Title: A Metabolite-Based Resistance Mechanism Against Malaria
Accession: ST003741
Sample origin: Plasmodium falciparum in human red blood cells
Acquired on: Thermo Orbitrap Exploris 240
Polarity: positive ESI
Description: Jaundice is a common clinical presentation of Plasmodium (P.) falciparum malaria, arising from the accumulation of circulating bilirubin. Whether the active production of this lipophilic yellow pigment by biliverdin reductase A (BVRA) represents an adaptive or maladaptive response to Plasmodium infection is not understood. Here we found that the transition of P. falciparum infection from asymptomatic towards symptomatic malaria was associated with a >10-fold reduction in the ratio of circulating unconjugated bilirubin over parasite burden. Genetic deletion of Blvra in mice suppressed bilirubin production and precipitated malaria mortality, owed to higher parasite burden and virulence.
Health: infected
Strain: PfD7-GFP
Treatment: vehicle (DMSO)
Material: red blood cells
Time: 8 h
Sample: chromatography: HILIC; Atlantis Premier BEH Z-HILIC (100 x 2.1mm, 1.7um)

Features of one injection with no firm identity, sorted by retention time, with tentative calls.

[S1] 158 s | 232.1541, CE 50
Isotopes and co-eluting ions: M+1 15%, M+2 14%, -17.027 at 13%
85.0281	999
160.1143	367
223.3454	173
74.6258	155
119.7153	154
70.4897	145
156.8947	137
The ion is C11H22NO4+. Some main peaks are unassigned, so the spectrum may be mixed.

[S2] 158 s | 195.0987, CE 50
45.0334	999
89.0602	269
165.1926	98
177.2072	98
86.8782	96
Fragments with one fitting formula: 45.0334 C2H5O+. The spectrum may be mixed.

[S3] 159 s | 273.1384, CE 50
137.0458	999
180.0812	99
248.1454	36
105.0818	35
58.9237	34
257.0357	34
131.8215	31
The ion is C19H17N2+. A better scan would help confirm this. Some main peaks are unassigned, so the spectrum may be mixed. The spectrum may be mixed.

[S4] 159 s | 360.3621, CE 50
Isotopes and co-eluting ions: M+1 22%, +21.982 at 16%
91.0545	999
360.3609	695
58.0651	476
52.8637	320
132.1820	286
[M]+ of C25H46N; probably Cetalkonium, CCCCCCCCCCCCCCCC[N+](C)(C)Cc1ccccc1 or a near isomer. A better scan would help confirm this. Confidence 0.71.
Peak formulas, by exact mass: 58.0651 C3H8N+; 91.0545 C7H7+; 360.3609 precursor
Candidates for C25H46N [M]+, with the chance of each: Cetalkonium, CCCCCCCCCCCCCCCC[N+](C)(C)Cc1ccccc1 (71%); not listed (29%)

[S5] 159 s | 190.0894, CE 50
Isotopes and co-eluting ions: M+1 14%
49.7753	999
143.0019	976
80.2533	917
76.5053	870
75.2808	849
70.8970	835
Ion formula probably C8H16NO2S+. A better scan would help confirm this. Some main peaks are unassigned, so the spectrum may be mixed.

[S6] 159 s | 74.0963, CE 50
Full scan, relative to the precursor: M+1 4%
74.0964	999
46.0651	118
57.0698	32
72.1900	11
The ion is C4H12N+. Likely class: Organonitrogen compounds. May be an in-source fragment. Confidence 1.00.
Peak formulas, by exact mass: 46.0651 C2H8N+ (C2H4 lost); 57.0698 C4H9+ (NH3 lost); 74.0964 precursor

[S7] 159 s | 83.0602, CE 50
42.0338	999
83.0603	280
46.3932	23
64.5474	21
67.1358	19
The ion is C4H7N2+. A better scan would help confirm this. Confidence 0.98.
Peak formulas, by exact mass: 42.0338 C2H4N+ (C2H3N lost); 83.0603 precursor

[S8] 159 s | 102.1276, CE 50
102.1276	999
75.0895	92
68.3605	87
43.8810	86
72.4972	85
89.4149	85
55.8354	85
The ion is C6H16N+. A better scan would help confirm this.

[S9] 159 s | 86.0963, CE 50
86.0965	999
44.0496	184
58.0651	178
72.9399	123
Ion C5H12N+, likely [M+H]+ of C5H11N; structure open. Confidence 0.75.
Peak formulas, by exact mass: 44.0496 C2H6N+ (C3H6 lost); 58.0651 C3H8N+ (C2H4 lost); 86.0965 precursor
Candidates for C5H11N [M+H]+, with the chance of each: 2-ethyl-2-methylaziridine, CCC1(C)CN1 (6%); 2-ethyl-3-methylaziridine, CCC1NC1C (4%); not listed (90%)

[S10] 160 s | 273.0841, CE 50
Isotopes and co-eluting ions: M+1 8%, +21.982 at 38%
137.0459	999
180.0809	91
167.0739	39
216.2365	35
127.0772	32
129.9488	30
Ion formula probably C10H9N8O2+. Confidence 0.89.
Peak formulas, by exact mass: 137.0459 C5H5N4O+

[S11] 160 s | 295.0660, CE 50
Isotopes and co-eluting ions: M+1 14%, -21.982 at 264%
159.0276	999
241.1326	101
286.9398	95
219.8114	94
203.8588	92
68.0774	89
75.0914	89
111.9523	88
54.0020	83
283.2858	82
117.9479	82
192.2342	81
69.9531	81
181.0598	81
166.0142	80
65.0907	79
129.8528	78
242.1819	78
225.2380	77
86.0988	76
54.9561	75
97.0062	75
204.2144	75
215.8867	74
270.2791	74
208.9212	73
Ion formula probably C10H8N8NaO2+. A better scan would help confirm this. Confidence 0.81.
Peak formulas, by exact mass: 159.0276 C5H4N4NaO+

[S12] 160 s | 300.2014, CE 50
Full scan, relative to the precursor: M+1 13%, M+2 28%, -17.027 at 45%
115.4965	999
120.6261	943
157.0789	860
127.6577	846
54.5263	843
The ion is C12H30NO7+. A better scan would help confirm this. Some main peaks are unassigned, so the spectrum may be mixed.

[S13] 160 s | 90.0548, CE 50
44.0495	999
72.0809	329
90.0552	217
Tentatively Alanine, CC(N)C(=O)O (C3H7NO2, [M+H]+). Confidence 0.51.
Peak formulas, by exact mass: 44.0495 C2H6N+ (CH2O2 lost); 90.0552 precursor
Candidates for C3H7NO2 [M+H]+, with the chance of each: Alanine, CC(N)C(=O)O (51%); Sarcosine, CNCC(=O)O (13%); not listed (36%)

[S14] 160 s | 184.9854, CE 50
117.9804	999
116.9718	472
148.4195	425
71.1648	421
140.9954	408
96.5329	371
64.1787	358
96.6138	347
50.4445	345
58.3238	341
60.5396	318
Reads as inorganic or metal-containing ion. A better scan would help confirm this. Confidence 0.78.

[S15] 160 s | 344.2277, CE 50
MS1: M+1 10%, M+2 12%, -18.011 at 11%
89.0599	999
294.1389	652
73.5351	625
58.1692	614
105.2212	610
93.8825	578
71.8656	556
Tentatively heptaethylene glycol, OCCOCCOCCOCCOCCOCCOCCO (C14H30O8, [M+NH4]+). Some main peaks are unassigned, so the spectrum may be mixed.

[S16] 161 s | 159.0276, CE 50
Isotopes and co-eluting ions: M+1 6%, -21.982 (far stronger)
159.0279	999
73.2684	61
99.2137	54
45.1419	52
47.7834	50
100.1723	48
Ion formula probably C5H4N4NaO+. A better scan would help confirm this.
